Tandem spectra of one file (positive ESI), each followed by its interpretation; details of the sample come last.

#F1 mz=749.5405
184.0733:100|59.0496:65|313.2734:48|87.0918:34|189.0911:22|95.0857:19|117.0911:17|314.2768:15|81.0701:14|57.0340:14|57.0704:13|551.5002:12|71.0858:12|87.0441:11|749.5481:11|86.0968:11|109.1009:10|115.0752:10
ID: Small ions: 109.1009 C8H13+, 95.0857 C7H11+, 87.0918 C4H11N2+, 87.0441 C4H7O2+, 86.0968 C5H12N+, 81.0701 C6H9+, 71.0858 C5H11+, 59.0496 C3H7O+, 57.0704 C4H9+, 57.0340 C3H5O+. Elutes at 6.0 min.

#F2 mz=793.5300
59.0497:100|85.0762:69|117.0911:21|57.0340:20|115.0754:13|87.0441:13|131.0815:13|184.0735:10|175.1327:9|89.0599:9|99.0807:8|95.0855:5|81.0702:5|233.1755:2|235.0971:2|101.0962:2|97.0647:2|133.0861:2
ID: Small ions: 131.0815 C5H11N2O2+, 99.0807 C6H11O+, 89.0599 C4H9O2+, 87.0441 C4H7O2+, 85.0762 C4H9N2+, 59.0497 C3H7O+, 57.0340 C3H5O+. Elutes at 6.0 min.

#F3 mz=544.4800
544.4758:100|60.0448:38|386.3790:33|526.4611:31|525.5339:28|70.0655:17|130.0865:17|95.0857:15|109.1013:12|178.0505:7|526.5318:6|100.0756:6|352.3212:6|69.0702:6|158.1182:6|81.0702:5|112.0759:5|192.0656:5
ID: Small ions: 158.1182 C8H16NO2+, 130.0865 C6H12NO2+, 109.1013 C8H13+, 95.0857 C7H11+, 81.0702 C6H9+, 70.0655 C4H8N+, 69.0702 C5H9+, 60.0448 C2H6NO+. Elutes at 6.0 min.

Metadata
MS platform: Q Exactive
Method: C18 positive ESI, Q Exactive
Run type: blank
Data set: Amerindians UrbanizationGradient
MassIVE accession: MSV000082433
